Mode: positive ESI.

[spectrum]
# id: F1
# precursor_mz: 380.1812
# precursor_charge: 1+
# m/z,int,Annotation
70.065,45,C4H8N+
72.081,92,C4H10N+
84.045,18,C4H6NO+
84.081,33,C5H10N+
86.096,100,C5H12N+
110.071,21,C5H8N3+
120.081,36,C8H10N+
129.102,42,C6H13N2O+
166.085,16,C9H12NO2+
187.108,18,C8H15N2O3+
Interpretation: Ion C18H26N3O6+, likely [M+H]+ of C18H25N3O6; structure open. Confidence 0.98. It comes off at 153 s.
Chance of each structure for C18H25N3O6 [M+H]+: Val-Asp-Phe, CC(C)C(N)C(=O)NC(CC(=O)O)C(=O)NC(Cc1ccccc1)C(=O)O (0.30) | something else (0.70)

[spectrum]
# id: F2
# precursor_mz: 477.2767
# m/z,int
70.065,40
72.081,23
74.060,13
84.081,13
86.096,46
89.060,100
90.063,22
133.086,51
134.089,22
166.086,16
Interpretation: Fragments with one fitting formula: 166.086 C9H12NO2+, 133.086 C6H13O3+, 89.060 C4H9O2+, 86.096 C5H12N+, 84.081 C5H10N+, 74.060 C3H8NO+, 72.081 C4H10N+, 70.065 C4H8N+. Often a marker: 133.086 (polyethylene glycol unit), 89.060 (polyethylene glycol unit), 86.096 (leucine or isoleucine immonium); isomers are possible. No formula scored well. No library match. It comes off at 166 s.

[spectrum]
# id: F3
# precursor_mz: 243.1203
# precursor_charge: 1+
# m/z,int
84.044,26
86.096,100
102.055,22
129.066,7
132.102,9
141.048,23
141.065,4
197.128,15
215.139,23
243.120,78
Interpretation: Fragments with one fitting formula: 132.102 C6H14NO2+, 86.096 C5H12N+, 84.044 C4H6NO+. Often a marker: 86.096 (leucine or isoleucine immonium), 84.044 (glutamate or glutamine fragment); isomers are possible. No formula scored well. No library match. It comes off at 179 s.

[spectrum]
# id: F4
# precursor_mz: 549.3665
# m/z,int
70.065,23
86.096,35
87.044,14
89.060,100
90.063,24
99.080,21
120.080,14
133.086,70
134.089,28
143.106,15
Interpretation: Ion formula C24H54NO12+; adduct and structure open. The selected precursor is its M+1 isotope peak. Confidence 0.98. It comes off at 203 s.

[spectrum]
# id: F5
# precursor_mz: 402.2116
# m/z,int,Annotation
70.065,6,C4H8N+
72.081,11,C4H10N+
84.081,6,C5H10N+
86.096,18,C5H12N+
89.060,5,
103.039,9,C4H7O3+
104.107,100,C5H14NO+
129.102,8,C6H13N2O+
132.102,24,C6H14NO2+
402.211,55,C20H28N5O4+ (precursor)
Interpretation: Tentative composition C20H28N5O4+. A better scan would help confirm this. Confidence 0.55. It comes off at 147 s.
Chance of each structure for C20H27N5O4 [M+H]+: CC(C)C(NC(=O)C(N)Cc1cnc[nH]1)C(=O)NC(Cc1ccccc1)C(=O)O (0.33) | something else (0.67)

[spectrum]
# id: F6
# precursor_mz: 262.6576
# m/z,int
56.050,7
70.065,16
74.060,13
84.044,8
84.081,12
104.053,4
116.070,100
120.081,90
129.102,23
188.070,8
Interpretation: Fragments with one fitting formula: 56.050 C3H6N+. No formula scored well. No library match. It comes off at 106 s.

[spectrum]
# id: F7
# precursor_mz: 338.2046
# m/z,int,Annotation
58.066,12,C3H8N+
74.060,21,C3H8NO+
86.096,28,C5H12N+
120.081,28,C8H10N+
145.097,80,C6H13N2O2+
164.068,14,C7H11NNaO2+
166.086,30,C9H12NO2+
173.092,28,C7H13N2O3+
241.116,26,C9H18N2NaO4+
338.205,100,C15H29N3NaO4+ (precursor)
Interpretation: Tentative composition C15H29N3NaO4+. Confidence 0.65. It comes off at 92 s.

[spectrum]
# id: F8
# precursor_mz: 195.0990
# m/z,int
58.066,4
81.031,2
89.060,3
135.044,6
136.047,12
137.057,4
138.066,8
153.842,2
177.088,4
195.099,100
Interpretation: Tentative composition C9H16NaO3+. This ion alone may not settle the call. It comes off at 110 s.

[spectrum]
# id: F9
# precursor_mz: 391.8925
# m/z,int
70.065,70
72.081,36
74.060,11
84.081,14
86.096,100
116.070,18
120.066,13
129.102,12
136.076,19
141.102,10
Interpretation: Fragments with one fitting formula: 141.102 C7H13N2O+, 136.076 C8H10NO+, 129.102 C6H13N2O+, 120.066 C4H10NO3+, 116.070 C5H10NO2+, 86.096 C5H12N+, 84.081 C5H10N+, 74.060 C3H8NO+, 72.081 C4H10N+, 70.065 C4H8N+. Often a marker: 136.076 (tyrosine immonium), 86.096 (leucine or isoleucine immonium), 70.065 (proline immonium); isomers are possible. No formula scored well. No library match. It comes off at 141 s.

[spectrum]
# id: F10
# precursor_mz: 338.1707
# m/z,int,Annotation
74.060,38,C3H8NO+
86.096,37,C5H12N+
112.037,28,
120.081,31,C8H10N+
145.097,100,C6H13N2O2+
166.086,51,C9H12NO2+
173.092,56,C7H13N2O3+
241.115,20,
267.168,30,
338.168,44,C16H24N3O5+ (precursor)
Interpretation: Tentatively Thr-Ala-Phe, CC(NC(=O)C(N)C(C)O)C(=O)NC(Cc1ccccc1)C(=O)O or a related isomer (C16H23N3O5, [M+H]+). Confidence 0.51. It comes off at 95 s.
Chance of each structure for C16H23N3O5 [M+H]+: Thr-Ala-Phe, CC(NC(=O)C(N)C(C)O)C(=O)NC(Cc1ccccc1)C(=O)O (0.27) | Ala-Thr-Phe, CC(N)C(=O)NC(C(=O)NC(Cc1ccccc1)C(=O)O)C(C)O (0.05) | something else (0.68)

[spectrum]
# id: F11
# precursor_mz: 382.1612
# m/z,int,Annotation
72.081,32,C4H10N+
74.060,32,C3H8NO+
86.097,25,C5H12N+
120.081,79,C8H10N+
126.055,35,C6H8NO2+
154.050,26,C7H8NO3+
166.086,80,C9H12NO2+
171.077,51,C7H11N2O3+
189.087,100,C7H13N2O4+
217.082,54,C8H13N2O5+
Interpretation: Tentatively Asp-Thr-Phe, CC(O)C(NC(=O)C(N)CC(=O)O)C(=O)NC(Cc1ccccc1)C(=O)O or a related isomer (C17H23N3O7, [M+H]+). Confidence 0.52. It comes off at 83 s.
Chance of each structure for C17H23N3O7 [M+H]+: Thr-Asp-Phe, CC(O)C(N)C(=O)NC(CC(=O)O)C(=O)NC(Cc1ccccc1)C(=O)O (0.11) | Asp-Thr-Phe, CC(O)C(NC(=O)C(N)CC(=O)O)C(=O)NC(Cc1ccccc1)C(=O)O (0.07) | Glu-Ser-Phe, NC(CCC(=O)O)C(=O)NC(CO)C(=O)NC(Cc1ccccc1)C(=O)O (0.03) | something else (0.79)

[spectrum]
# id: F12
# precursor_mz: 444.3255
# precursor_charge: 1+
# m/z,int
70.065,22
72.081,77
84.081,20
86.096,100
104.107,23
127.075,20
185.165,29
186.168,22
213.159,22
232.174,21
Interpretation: Ion C22H43N4O5+, likely [M+H]+ of C22H42N4O5; structure open. The selected precursor is its M+1 isotope peak. Confidence 0.89. It comes off at 195 s.

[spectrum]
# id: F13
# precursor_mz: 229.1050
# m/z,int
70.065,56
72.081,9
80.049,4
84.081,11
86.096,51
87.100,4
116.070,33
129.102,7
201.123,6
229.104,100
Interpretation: Tentative composition C14H14NO2+. The selected precursor is its M+1 isotope peak. It comes off at 91 s.

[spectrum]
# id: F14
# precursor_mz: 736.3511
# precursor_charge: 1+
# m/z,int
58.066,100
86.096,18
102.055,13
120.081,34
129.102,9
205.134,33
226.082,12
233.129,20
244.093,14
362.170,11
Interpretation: Fragments with one fitting formula: 129.102 C6H13N2O+, 120.081 C8H10N+, 102.055 C4H8NO2+, 86.096 C5H12N+, 58.066 C3H8N+. Often a marker: 120.081 (phenylalanine immonium), 86.096 (leucine or isoleucine immonium); isomers are possible. No formula scored well. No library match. It comes off at 176 s.

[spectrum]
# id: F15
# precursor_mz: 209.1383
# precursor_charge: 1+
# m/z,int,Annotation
59.050,100,C3H7O+
84.081,7,
89.060,60,C4H9O2+
103.075,79,C5H11O2+ (*CCOCCOC)
115.867,6,
133.086,15,C6H13O3+
147.101,7,C7H15O3+ (*CCOCCOCCOC)
148.159,6,
165.113,6,
209.138,9,C9H21O5+ (precursor)
Interpretation: [M+H]+ of C9H20O5, probably COCCOCCOCCOCCO. Class: Organooxygen compounds. Confidence 0.82. It comes off at 93 s.
Chance of each structure for C9H20O5 [M+H]+: COCCOCCOCCOCCO (0.82) | something else (0.18)

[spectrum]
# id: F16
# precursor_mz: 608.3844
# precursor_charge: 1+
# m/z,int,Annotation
70.065,23,
72.081,53,
84.081,15,
86.096,100,
89.060,52,C4H9O2+
120.081,22,
129.102,15,
133.086,28,C6H13O3+
177.113,9,C8H17O4+
330.148,14,
Interpretation: Tentative composition C26H58NO14+. Confidence 0.78. It comes off at 185 s.

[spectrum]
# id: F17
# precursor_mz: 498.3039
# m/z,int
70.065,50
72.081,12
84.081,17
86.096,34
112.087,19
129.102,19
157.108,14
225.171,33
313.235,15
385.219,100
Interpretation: Fragments with one fitting formula: 157.108 C6H13N4O+, 129.102 C6H13N2O+, 112.087 C5H10N3+, 86.096 C5H12N+, 84.081 C5H10N+, 72.081 C4H10N+, 70.065 C4H8N+. Often a marker: 86.096 (leucine or isoleucine immonium), 84.081 (lysine or pipecolate immonium), 70.065 (proline immonium); isomers are possible. No formula scored well. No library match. It comes off at 144 s.

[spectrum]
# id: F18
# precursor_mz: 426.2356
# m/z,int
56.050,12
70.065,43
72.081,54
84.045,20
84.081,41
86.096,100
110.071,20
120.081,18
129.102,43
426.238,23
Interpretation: Fragments with one fitting formula: 129.102 C6H13N2O+, 120.081 C8H10N+, 110.071 C5H8N3+, 86.096 C5H12N+, 84.081 C5H10N+, 84.045 C4H6NO+, 72.081 C4H10N+, 70.065 C4H8N+, 56.050 C3H6N+. Often a marker: 120.081 (phenylalanine immonium), 110.071 (histidine immonium), 86.096 (leucine or isoleucine immonium); isomers are possible. No formula scored well. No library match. It comes off at 148 s.

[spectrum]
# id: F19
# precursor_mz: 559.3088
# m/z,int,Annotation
84.044,34,C4H6NO+
86.096,57,C5H12N+
90.055,14,C3H8NO2+
101.071,80,C4H9N2O+
196.144,10,C10H18N3O+
197.128,17,C10H17N2O2+
201.123,100,C9H17N2O3+
229.118,32,C10H17N2O4+
313.187,12,C14H25N4O4+
357.177,29,C15H25N4O6+
Interpretation: Ion C24H43N6O9+, likely [M+H]+ of C24H42N6O9; structure open. Confidence 0.81. It comes off at 163 s.
Chance of each structure for C24H42N6O9 [M+H]+: CC(C)CC(NC(=O)C(N)CC(=O)O)C(=O)NC(CCC(N)=O)C(=O)NC(CC(C)C)C(=O)NC(C)C(=O)O (in silico) (0.10) | something else (0.90)

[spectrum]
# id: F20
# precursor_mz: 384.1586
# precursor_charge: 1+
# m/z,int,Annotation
56.050,6,C3H6N+
110.071,4,C5H8N3+
120.081,6,C8H10N+
127.086,9,C6H11N2O+
138.055,100,C7H8NO2+
202.053,19,C8H12NO3S+
219.079,16,
249.122,6,C13H17N2O3+
313.122,6,
320.161,8,C16H22N3O4+
Interpretation: Tentative composition C17H26N3O5S+. Confidence 0.63. It comes off at 95 s.

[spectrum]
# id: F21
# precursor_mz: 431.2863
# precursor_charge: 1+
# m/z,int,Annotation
72.081,50,C4H10N+
86.096,100,C5H12N+
132.102,12,C6H14NO2+
143.118,35,C7H15N2O+
159.113,15,C7H15N2O2+
171.112,18,C8H15N2O2+
173.128,34,C8H17N2O2+
201.123,22,C9H17N2O3+
231.170,15,C11H23N2O3+
243.134,16,C11H19N2O4+
Interpretation: Tentative composition C20H39N4O6+. Confidence 0.77. It comes off at 181 s.

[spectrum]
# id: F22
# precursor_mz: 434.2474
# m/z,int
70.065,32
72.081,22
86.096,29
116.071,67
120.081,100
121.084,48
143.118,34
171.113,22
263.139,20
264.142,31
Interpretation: Ion C22H33N4O5+, likely [M+H]+ of C22H32N4O5; structure open. The selected precursor is its M+1 isotope peak. Confidence 0.89. It comes off at 173 s.

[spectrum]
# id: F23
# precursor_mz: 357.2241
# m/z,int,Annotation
70.065,100,C4H8N+
72.081,35,C4H10N+
112.087,47,C5H10N3+
129.102,67,C6H13N2O+
159.113,33,C7H15N2O2+
169.133,28,C9H17N2O+
211.155,51,C10H19N4O+
313.197,30,C13H25N6O3+
329.229,51,C14H29N6O3+
357.223,69,C15H29N6O4+ (precursor)
Interpretation: Tentative composition C15H29N6O4+. Confidence 0.80. It comes off at 113 s.

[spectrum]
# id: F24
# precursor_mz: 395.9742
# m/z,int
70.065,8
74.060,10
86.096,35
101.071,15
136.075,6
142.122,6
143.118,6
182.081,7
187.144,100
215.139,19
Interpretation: Fragments with one fitting formula: 143.118 C7H15N2O+, 142.122 C8H16NO+, 136.075 C8H10NO+, 101.071 C4H9N2O+, 86.096 C5H12N+, 74.060 C3H8NO+, 70.065 C4H8N+. Often a marker: 86.096 (leucine or isoleucine immonium); isomers are possible. No formula scored well. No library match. It comes off at 131 s.

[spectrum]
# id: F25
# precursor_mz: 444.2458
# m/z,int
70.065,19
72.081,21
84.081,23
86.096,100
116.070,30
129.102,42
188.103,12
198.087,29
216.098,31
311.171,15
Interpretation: Fragments with one fitting formula: 129.102 C6H13N2O+, 116.070 C5H10NO2+, 86.096 C5H12N+, 84.081 C5H10N+, 72.081 C4H10N+, 70.065 C4H8N+. Often a marker: 86.096 (leucine or isoleucine immonium), 84.081 (lysine or pipecolate immonium), 70.065 (proline immonium); isomers are possible. No formula scored well. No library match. It comes off at 121 s.

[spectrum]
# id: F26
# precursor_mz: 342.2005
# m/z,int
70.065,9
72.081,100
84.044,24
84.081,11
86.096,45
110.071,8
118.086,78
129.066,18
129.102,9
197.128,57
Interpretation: Fragments with one fitting formula: 129.102 C6H13N2O+, 129.066 C5H9N2O2+, 118.086 C5H12NO2+, 110.071 C5H8N3+, 86.096 C5H12N+, 84.081 C5H10N+, 84.044 C4H6NO+, 72.081 C4H10N+, 70.065 C4H8N+. Often a marker: 86.096 (leucine or isoleucine immonium), 84.044 (glutamate or glutamine fragment); isomers are possible. No formula scored well. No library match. It comes off at 112 s.

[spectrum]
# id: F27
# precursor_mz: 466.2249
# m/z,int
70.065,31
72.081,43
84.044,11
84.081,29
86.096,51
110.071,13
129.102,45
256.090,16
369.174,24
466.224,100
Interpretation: Fragments with one fitting formula: 129.102 C6H13N2O+, 110.071 C5H8N3+, 86.096 C5H12N+, 84.081 C5H10N+, 84.044 C4H6NO+, 72.081 C4H10N+, 70.065 C4H8N+. Often a marker: 110.071 (histidine immonium), 86.096 (leucine or isoleucine immonium), 84.081 (lysine or pipecolate immonium); isomers are possible. No formula scored well. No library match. It comes off at 123 s.

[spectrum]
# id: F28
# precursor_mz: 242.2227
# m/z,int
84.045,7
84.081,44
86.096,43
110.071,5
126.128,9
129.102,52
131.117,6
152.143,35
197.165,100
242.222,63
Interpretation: Precursor loses C2H7N to 197.165. Ranked ion formulas (unconfirmed): C13H28N3O+ 0.75. If right, neutral C13H27N3O, [M+H]+. If C13H28N3O+: main product ions: 197.165 C11H21N2O+, 152.143 C10H18N+, 131.117 C6H15N2O+, 129.102 C6H13N2O+, 126.128 C8H16N+, 110.071 C5H8N3+, 86.096 C5H12N+, 84.081 C5H10N+, 84.045 C4H6NO+. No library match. It comes off at 106 s.

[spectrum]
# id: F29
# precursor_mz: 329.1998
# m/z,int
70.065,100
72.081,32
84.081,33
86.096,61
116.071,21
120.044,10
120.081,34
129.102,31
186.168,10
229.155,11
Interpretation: Fragments with one fitting formula: 129.102 C6H13N2O+, 120.081 C8H10N+, 116.071 C5H10NO2+, 86.096 C5H12N+, 84.081 C5H10N+, 72.081 C4H10N+, 70.065 C4H8N+. Often a marker: 120.081 (phenylalanine immonium), 86.096 (leucine or isoleucine immonium), 84.081 (lysine or pipecolate immonium); isomers are possible. No formula scored well. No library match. It comes off at 130 s.

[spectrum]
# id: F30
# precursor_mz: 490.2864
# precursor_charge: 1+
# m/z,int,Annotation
86.096,100,C5H12N+
129.102,26,C6H13N2O+
130.086,36,C6H12NO2+
143.118,88,C7H15N2O+
171.113,31,C8H15N2O2+
175.107,30,C7H15N2O3+
185.092,59,C8H13N2O3+
242.114,81,C10H16N3O4+
260.124,41,C10H18N3O5+
345.213,40,C15H29N4O5+
Interpretation: Ion C21H40N5O8+, likely [M+H]+ of C21H39N5O8; structure open. Confidence 0.89. It comes off at 137 s.

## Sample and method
Source given for the study: environmental samples
Mass spectrometer: Q Exactive
Run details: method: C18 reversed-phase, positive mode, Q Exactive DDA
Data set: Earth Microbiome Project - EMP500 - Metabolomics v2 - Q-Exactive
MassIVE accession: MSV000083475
